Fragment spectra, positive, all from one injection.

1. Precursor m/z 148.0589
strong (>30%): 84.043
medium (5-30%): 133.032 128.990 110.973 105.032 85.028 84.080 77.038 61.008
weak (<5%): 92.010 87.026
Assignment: [M+H]+ of C5H9NO4, probably glutamic acid, NC(CCC(=O)O)C(=O)O. RT = 0.3 min.
Ranked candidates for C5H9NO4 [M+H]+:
  glutamic acid, NC(CCC(=O)O)C(=O)O: 85%
  not listed: 15%
Annotated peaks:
  85.028: C4H5O2+ (CH5NO2 lost)
  84.043: C4H6NO+ (CH2O2 + H2O lost)

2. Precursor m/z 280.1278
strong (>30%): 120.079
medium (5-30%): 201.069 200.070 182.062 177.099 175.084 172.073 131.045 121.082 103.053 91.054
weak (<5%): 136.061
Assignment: [M+H]+ of C13H17N3O4; probably asparaginyl-phenylalanine, NC(=O)CC(N)C(=O)NC(Cc1ccccc1)C(=O)O or a near isomer. RT = 0.9 min.
Ranked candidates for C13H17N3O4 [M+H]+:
  asparaginyl-phenylalanine, NC(=O)CC(N)C(=O)NC(Cc1ccccc1)C(=O)O: 35%
  not listed: 65%
Annotated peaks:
  200.070: C12H10NO2+ (CH8N2O2 lost)
  177.099: C10H13N2O+
  175.084: C10H11N2O+
  172.073: C11H10NO+
  131.045: C4H7N2O3+
  120.079: C8H10N+
  103.053: C8H7+
  91.054: C7H7+

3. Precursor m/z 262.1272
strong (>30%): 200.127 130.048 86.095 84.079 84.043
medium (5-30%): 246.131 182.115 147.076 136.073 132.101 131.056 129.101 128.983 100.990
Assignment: Ion formula probably C11H20NO6+. RT = 0.4 min.
Annotated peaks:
  200.127: C10H18NO3+ (CH2O3 lost)
  182.115: C10H16NO2+ (CH4O4 lost)
  136.073: C8H10NO+
  132.101: C6H14NO2+
  130.048: C5H8NO3+
  86.095: C5H12N+
  84.079: C5H10N+
  84.043: C4H6NO+

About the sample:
Source: Homo sapiens
Instrument: maXis
Method: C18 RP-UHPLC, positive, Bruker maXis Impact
Clinical group: pregnant
Material: vaginal swab
Treatment: before probiotic supplement
Dataset: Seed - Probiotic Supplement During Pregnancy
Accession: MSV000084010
